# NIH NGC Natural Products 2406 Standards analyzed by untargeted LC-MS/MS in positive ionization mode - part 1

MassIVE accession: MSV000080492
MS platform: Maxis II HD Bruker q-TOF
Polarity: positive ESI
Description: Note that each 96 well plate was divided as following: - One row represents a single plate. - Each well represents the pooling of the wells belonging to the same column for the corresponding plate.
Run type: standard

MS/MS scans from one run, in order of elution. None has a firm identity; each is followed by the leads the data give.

MsmsSpectrum(id=1, precursor_mz=452.2443, retention_time_s=151, peaks=[(184.073, 100, "C5H15NO4P+"), (452.243, 62, "C20H39NO8P+ precursor"), (104.108, 34, "C5H14NO+"), (86.098, 22), (124.998, 12), (434.236, 9), (136.075, 8, "C8H10NO+"), (185.073, 8), (135.116, 6, "C10H15+"), (240.100, 6), (116.997, 6), (166.059, 5), (91.056, 5, "C7H7+"), (151.041, 5, "C8H7O3+"), (171.054, 4), (160.102, 4), (98.981, 4), (383.253, 3), (260.132, 3), (173.015, 3), (169.005, 3), (259.056, 3), (289.064, 3), (359.177, 3), (143.011, 3), (279.168, 3), (271.767, 3), (392.177, 3), (180.069, 3), (313.090, 3), (105.109, 3), (210.042, 3), (291.134, 3), (417.153, 2), (322.070, 2), (417.224, 2)])
Result: A weak lead: LPC 12:2;O, C20H38NO8P, [M+H]+.

MsmsSpectrum(id=2, precursor_mz=347.0793, retention_time_s=158, peaks=[(347.076, 100, "C17H15O8+ precursor"), (332.054, 63), (317.034, 23), (289.035, 23, "C14H9O7+ loss of C3H6O"), (333.061, 17, "C16H13O8+ loss of CH2"), (149.023, 16, "C8H5O3+ loss of C9H10O5"), (169.014, 13, "C7H5O5+ loss of C10H10O3"), (168.005, 11), (186.019, 10), (165.053, 10, "C9H9O3+ loss of C8H6O5"), (164.046, 10), (243.036, 9), (261.037, 8, "C13H9O6+ loss of C4H6O2"), (247.026, 7, "C12H7O6+ loss of C5H8O2"), (140.009, 6), (167.033, 6, "C8H7O4+ loss of C9H8O4"), (299.019, 6), (134.032, 6), (315.053, 5, "C16H11O7+ loss of CH4O"), (259.098, 5, "C15H15O4+ loss of C2O4"), (290.042, 5), (133.109, 5), (167.981, 5), (193.077, 4), (286.212, 4), (110.068, 4), (85.025, 4), (94.040, 4), (157.074, 4), (210.098, 4), (166.057, 4), (105.044, 3), (260.743, 3), (235.077, 3, "C16H11O2+ loss of CH4O6"), (275.023, 3), (233.043, 3, "C12H9O5+ loss of C5H6O3")])
Result: Likely formula C17H14O8 ([M+H]+, ion C17H15O8+).
Candidates for C17H14O8 [M+H]+, with the chance of each: COc1c(O)cc(-c2cc(=O)c3c(O)c(OC)c(O)cc3o2)cc1O, p=0.23; 5,7,3',4'-Tetrahydroxy-6,5'-dimethoxyflavone, COc1cc(-c2cc(=O)c3c(O)c(OC)c(O)cc3o2)cc(O)c1O, p=0.04; none of these, p=0.73

MsmsSpectrum(id=3, precursor_mz=245.1189, retention_time_s=169, peaks=[(195.080, 100, "C14H11O+ loss of CH6O2"), (213.090, 87, "C14H13O2+ loss of CH4O"), (152.060, 85), (115.053, 54, "C9H7+ loss of C6H10O3"), (142.077, 52), (181.066, 38, "C13H9O+ loss of C2H8O2"), (170.070, 38), (131.047, 37), (143.082, 36), (169.068, 34), (197.060, 33, "C13H9O2+ loss of C2H8O"), (167.092, 30), (144.057, 27), (141.069, 26, "C11H9+ loss of C4H8O3"), (166.080, 25), (179.064, 22), (155.067, 22), (185.098, 21, "C13H13O+ loss of C2H4O2"), (157.068, 18), (171.079, 18, "C12H11O+ loss of C3H6O2"), (128.061, 17), (117.067, 17), (105.046, 17), (168.056, 12), (187.074, 11, "C12H11O2+ loss of C3H6O"), (150.049, 11), (107.056, 10), (203.107, 10, "C13H15O2+ loss of C2H2O"), (198.065, 10), (188.085, 10), (174.092, 9), (155.045, 9), (153.066, 9), (157.105, 9), (171.046, 9, "C11H7O2+ loss of C4H10O"), (154.073, 8)])
Result: [M+H]+ of C15H16O3; best candidate, uncertain: methyl (E)-3-(2,2-dimethylchromen-6-yl)prop-2-enoate, COC(=O)C=Cc1ccc2c(c1)C=CC(C)(C)O2.
Candidates for C15H16O3 [M+H]+, with the chance of each: methyl (E)-3-(2,2-dimethylchromen-6-yl)prop-2-enoate, COC(=O)C=Cc1ccc2c(c1)C=CC(C)(C)O2, p=0.67; C=C(C)C1Cc2cc(C=CC(=O)OC)ccc2O1, p=0.04; none of these, p=0.29

MsmsSpectrum(id=4, precursor_mz=552.3342, retention_time_s=174, peaks=[(184.073, 100, "C5H15NO4P+"), (552.329, 53, "C26H51NO9P+ precursor"), (104.106, 30, "C5H14NO+"), (86.096, 19, "C5H12N+"), (124.999, 17, "C2H6O4P+"), (534.314, 12, "C26H49NO8P+ loss of H2O"), (185.081, 8, "C9H13O4+"), (516.312, 7, "C26H47NO7P+ loss of 2 H2O"), (452.236, 5, "C20H39NO8P+ loss of C6H12O"), (143.010, 5, "C2H8O5P+"), (98.982, 3), (245.131, 3), (434.234, 3), (87.100, 3), (284.122, 3), (412.206, 2), (258.126, 2), (357.713, 2), (521.961, 2), (394.204, 2), (191.100, 2), (429.083, 2), (124.970, 2), (259.285, 2), (108.090, 2), (452.279, 2), (433.089, 2), (536.083, 2), (211.971, 2), (99.094, 2), (193.081, 2), (273.163, 2), (425.278, 1), (393.119, 1), (107.087, 1), (131.050, 1)])
Result: A weak lead: LPC 18:2;O2, C26H50NO9P, [M+H]+.

MsmsSpectrum(id=5, precursor_mz=219.1763, retention_time_s=176, peaks=[(145.100, 100, "C11H13+ loss of C4H10O"), (105.070, 23, "C8H9+ loss of C7H14O"), (129.070, 20), (115.055, 19, "C9H7+ loss of C6H16O"), (130.076, 16), (146.101, 12), (91.055, 10, "C7H7+ loss of C8H16O"), (131.082, 10), (117.068, 9, "C9H9+ loss of C6H14O"), (143.086, 9), (147.116, 5, "C11H15+ loss of C4H8O"), (97.070, 4), (159.118, 4, "C12H15+ loss of C3H8O"), (128.061, 4), (147.079, 4, "C10H11O+ loss of C5H12"), (103.054, 4, "C8H7+ loss of C7H16O"), (201.131, 4), (77.038, 4), (191.181, 3), (155.049, 3), (108.086, 3)])
Result: Ion formula probably C15H23O+.

MsmsSpectrum(id=6, precursor_mz=341.1410, retention_time_s=182, peaks=[(175.039, 100, "C10H7O3+ loss of C10H14O2"), (281.082, 53, "C17H13O4+ loss of C3H8O"), (217.050, 51, "C12H9O4+ loss of C8H12O"), (283.061, 42, "C16H11O5+ loss of C4H10"), (323.131, 40, "C20H19O4+ loss of H2O"), (283.100, 35, "C17H15O4+ loss of C3H6O"), (267.106, 34), (203.036, 33, "C11H7O4+ loss of C9H14O"), (264.072, 30), (235.074, 28, "C16H11O2+ loss of C4H10O3"), (263.067, 24, "C17H11O3+ loss of C3H10O2"), (171.044, 23, "C11H7O2+ loss of C9H14O3"), (133.029, 22, "C8H5O2+"), (311.130, 22, "C19H19O4+ loss of CH2O"), (91.055, 21, "C7H7+"), (165.069, 21, "C13H9+ loss of C7H12O5"), (217.008, 21), (242.052, 20), (107.087, 17, "C8H11+"), (109.065, 16, "C7H9O+"), (219.025, 15), (294.085, 15), (211.068, 15), (248.075, 15), (255.063, 15, "C15H11O4+ loss of C5H10O"), (280.059, 15), (173.064, 14), (209.056, 14), (229.042, 13), (280.082, 13), (205.064, 13, "C15H9O+ loss of C5H12O4"), (306.120, 13), (235.109, 12), (295.094, 12, "C18H15O4+ loss of C2H6O"), (121.023, 12), (277.084, 11, "C18H13O3+ loss of C2H8O2")])
Result: Ion formula probably C20H21O5+. A better scan would help confirm this.
Candidates for C20H20O5 [M+H]+, with the chance of each: CC(C)=CCc1c(O)ccc(C=CC(=O)c2ccc(O)cc2O)c1O, p=0.06; CC(C)=CCc1cc(C=CC(=O)c2ccc(O)cc2O)cc(O)c1O, p=0.04; CC(C)=CCc1c(C=CC(=O)c2ccc(O)cc2O)ccc(O)c1O, p=0.04; none of these, p=0.86

MsmsSpectrum(id=7, precursor_mz=337.1451, retention_time_s=187, peaks=[(263.106, 100, "C18H15O2+ loss of C3H6O2"), (225.055, 71, "C14H9O3+ loss of C7H12O"), (133.028, 66, "C8H5O2+"), (277.122, 50, "C19H17O2+ loss of C2H4O2"), (197.062, 45, "C13H9O2+ loss of C8H12O2"), (257.083, 36, "C15H13O4+ loss of C6H8"), (305.116, 31, "C20H17O3+ loss of CH4O"), (262.100, 29), (245.095, 26, "C18H13O+ loss of C3H8O3"), (216.092, 26), (244.087, 22), (215.086, 22, "C17H11+ loss of C4H10O4"), (291.099, 22, "C19H15O3+ loss of C2H6O"), (217.101, 21, "C17H13+ loss of C4H8O4"), (105.035, 21, "C7H5O+"), (248.083, 20), (319.095, 19), (141.069, 19, "C11H9+ loss of C10H12O4"), (235.077, 19, "C16H11O2+ loss of C5H10O2"), (247.074, 17, "C17H11O2+ loss of C4H10O2"), (219.075, 17), (191.087, 16, "C15H11+ loss of C6H10O4"), (231.083, 16, "C17H11O+ loss of C4H10O3"), (261.093, 15, "C18H13O2+ loss of C3H8O2"), (207.087, 15), (337.140, 14, "C21H21O4+ precursor"), (287.106, 14, "C20H15O2+ loss of CH6O2"), (202.078, 13), (246.097, 13), (276.075, 13), (221.061, 13, "C15H9O2+ loss of C6H12O2"), (277.080, 13), (290.095, 12), (279.096, 12), (237.088, 11), (251.069, 11, "C16H11O3+ loss of C5H10O")])
Result: Ion formula probably C21H21O4+. A better scan would help confirm this.

MsmsSpectrum(id=8, precursor_mz=355.1561, retention_time_s=191, peaks=[(277.123, 100, "C19H17O2+ loss of C2H6O3"), (235.079, 56), (225.056, 52, "C14H9O3+ loss of C7H14O2"), (263.108, 50, "C18H15O2+ loss of C3H8O3"), (262.094, 28), (259.112, 26, "C19H15O+ loss of C2H8O4"), (305.121, 19, "C20H17O3+ loss of CH6O2"), (257.080, 19, "C15H13O4+ loss of C6H10O"), (247.075, 17), (231.080, 16), (207.081, 16, "C15H11O+ loss of C6H12O4"), (250.065, 16), (245.088, 15), (202.073, 14), (216.089, 14), (159.043, 13, "C10H7O2+ loss of C11H16O3"), (133.028, 13, "C8H5O2+"), (217.102, 12, "C17H13+ loss of C4H10O5"), (105.029, 12), (197.054, 11), (260.115, 10), (236.071, 10), (215.066, 10), (261.089, 10, "C18H13O2+ loss of C3H10O3"), (287.110, 9, "C20H15O2+ loss of CH8O3"), (306.126, 9), (278.130, 9), (264.120, 9), (163.025, 9), (165.072, 9, "C13H9+ loss of C8H14O5"), (265.089, 9, "C17H13O3+ loss of C4H10O2"), (221.050, 8), (237.094, 8), (223.078, 8, "C15H11O2+ loss of C6H12O3"), (129.072, 8), (243.061, 7)])
Result: Ion formula probably C21H23O5+. A better scan would help confirm this.

MsmsSpectrum(id=9, precursor_mz=552.3333, retention_time_s=195, peaks=[(184.074, 100), (104.107, 32, "C5H14NO+"), (518.326, 18), (86.098, 15, "C5H12N+"), (125.000, 12, "C2H6O4P+"), (299.113, 10), (552.330, 8, "C26H51NO9P+ precursor"), (464.241, 7, "C21H39NO8P+ loss of C5H12O"), (312.121, 7, "C11H23NO7P+"), (256.091, 7), (534.320, 6, "C26H49NO8P+ loss of H2O"), (424.209, 4, "C18H35NO8P+ loss of C8H16O"), (519.320, 4), (185.073, 4), (535.324, 3), (105.109, 3), (394.207, 2), (143.008, 2), (224.103, 2), (424.171, 2), (464.196, 2), (517.305, 2), (340.152, 2), (291.098, 1), (226.083, 1), (244.108, 1), (222.084, 1), (95.088, 1), (281.101, 1), (87.098, 1), (498.299, 1), (171.101, 1), (519.246, 1), (251.072, 1), (294.102, 1), (437.158, 1)])
Result: A weak lead: LPC 18:2;O2, C26H50NO9P, [M+H]+.

MsmsSpectrum(id=10, precursor_mz=321.1138, retention_time_s=207, peaks=[(275.109, 100, "C19H15O2+ loss of CH2O2"), (233.059, 59, "C16H9O2+ loss of C4H8O2"), (229.098, 26), (232.087, 24), (178.080, 20), (231.082, 19, "C17H11O+ loss of C3H6O3"), (259.075, 17, "C18H11O2+ loss of C2H6O2"), (203.086, 15, "C16H11+ loss of C4H6O4"), (276.113, 15), (235.074, 15, "C16H11O2+ loss of C4H6O2"), (234.067, 14), (176.065, 12), (247.113, 12, "C18H15O+ loss of C2H2O3"), (257.098, 11, "C19H13O+ loss of CH2O2 + H2O"), (230.107, 11), (179.085, 10, "C14H11+ loss of C6H6O4"), (260.086, 10), (228.092, 7), (204.097, 6), (189.066, 5), (192.094, 5), (207.078, 5), (105.070, 5, "C8H9+"), (248.116, 5), (205.063, 5, "C15H9O+ loss of C5H8O3"), (190.079, 5), (155.051, 5, "C11H7O+ loss of C9H10O3"), (202.078, 4), (247.077, 4, "C17H11O2+ loss of C3H6O2"), (215.080, 4), (177.065, 4), (288.995, 4), (231.113, 4), (246.062, 4), (217.094, 4), (81.070, 4)])
Result: Ion formula probably C20H17O4+.

MsmsSpectrum(id=11, precursor_mz=597.3073, retention_time_s=215, peaks=[(337.274, 100, "C21H37O3+"), (338.277, 19), (155.009, 15, "C3H8O5P+"), (98.983, 11, "H4O4P+"), (263.237, 9, "C18H31O+"), (335.076, 6, "C9H20O11P+"), (81.069, 6, "C6H9+"), (95.086, 6, "C7H11+"), (173.021, 5, "C3H10O6P+"), (116.996, 5), (109.102, 4, "C8H13+"), (245.226, 3), (135.117, 3), (79.056, 3), (261.038, 3), (123.115, 3), (561.285, 2), (319.258, 2), (317.062, 2), (83.087, 2), (93.072, 2), (579.287, 2), (147.116, 2), (91.055, 2), (133.098, 2), (109.027, 2), (105.070, 2), (105.045, 2), (253.163, 1), (111.080, 1), (264.238, 1), (425.283, 1), (107.082, 1), (161.130, 1), (97.100, 1), (136.121, 1)])
Result: A weak lead: LPI 18:2, C27H49O12P, [M+H]+.

MsmsSpectrum(id=12, precursor_mz=454.2961, retention_time_s=227, peaks=[(313.274, 100, "C19H37O3+ loss of C2H8NO4P"), (193.084, 36, "C11H13O3+"), (282.282, 34, "C18H36NO+ loss of C3H9O6P"), (137.057, 24), (98.984, 20, "H4O4P+"), (314.285, 18), (118.040, 15), (151.072, 12), (291.148, 12), (131.051, 10, "C9H7O+"), (249.058, 10), (116.069, 9, "C5H10NO2+"), (311.929, 9), (103.038, 9, "C4H7O3+"), (144.090, 9), (227.069, 8), (194.087, 8), (83.088, 7), (163.085, 7), (231.179, 7), (229.088, 7), (106.075, 7), (283.283, 7), (394.155, 7), (118.021, 7), (165.086, 6), (418.264, 6), (135.067, 6, "C5H11O4+"), (281.212, 6), (95.084, 6, "C7H11+"), (109.028, 6, "C6H5O2+"), (393.099, 6), (191.067, 6), (199.168, 6, "C12H23O2+"), (265.947, 6), (161.054, 5)])
Result: A weak lead: LPE 16:0, C21H44NO7P, [M+H]+.

MsmsSpectrum(id=13, precursor_mz=534.3564, retention_time_s=228, peaks=[(184.073, 100, "C5H15NO4P+"), (534.353, 62, "C27H53NO7P+ precursor"), (104.107, 45, "C5H14NO+"), (125.000, 18, "C2H6O4P+"), (86.097, 16, "C5H12N+"), (516.341, 8, "C27H51NO6P+ loss of H2O"), (185.076, 3), (517.339, 2), (457.268, 2), (207.032, 2), (143.009, 2), (474.210, 1), (112.083, 1), (337.273, 1), (160.084, 1), (123.044, 1), (163.035, 1), (186.076, 1), (84.087, 1), (116.995, 1), (325.073, 1), (370.300, 1), (149.095, 1), (351.231, 1), (502.275, 1), (532.459, 1), (101.071, 1), (351.289, 1), (243.066, 1)])
Result: Likely formula C27H52NO7P ([M+H]+, ion C27H53NO7P+). Likely class: Glycerophospholipids.

MsmsSpectrum(id=14, precursor_mz=520.3452, retention_time_s=240, peaks=[(184.073, 100, "C5H15NO4P+"), (520.343, 52, "C26H51NO7P+ precursor"), (104.107, 28, "C5H14NO+"), (124.999, 17, "C2H6O4P+"), (86.095, 6, "C5H12N+"), (337.273, 4, "C21H37O3+ loss of C5H14NO4P"), (185.075, 4), (143.010, 4), (245.080, 3), (258.106, 3), (443.343, 3), (227.075, 3), (129.067, 3), (502.319, 3), (329.143, 3), (106.062, 2), (161.062, 2), (261.073, 2), (137.099, 2), (123.118, 2), (405.179, 2), (241.090, 2), (205.055, 2), (281.083, 2), (107.090, 2), (304.095, 2), (135.081, 2), (181.072, 2), (163.150, 2), (98.984, 2), (121.103, 2), (136.931, 2), (518.511, 2), (326.999, 2), (137.060, 1), (137.133, 1)])
Result: Likely formula C26H50NO7P ([M+H]+, ion C26H51NO7P+).

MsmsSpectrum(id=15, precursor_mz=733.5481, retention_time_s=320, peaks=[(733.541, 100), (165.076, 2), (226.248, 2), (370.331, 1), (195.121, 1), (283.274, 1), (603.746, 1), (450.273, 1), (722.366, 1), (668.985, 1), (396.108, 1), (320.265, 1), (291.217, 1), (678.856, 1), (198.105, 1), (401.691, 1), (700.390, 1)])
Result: Ion formula probably C38H78NaO11+. This ion alone may not settle the call.
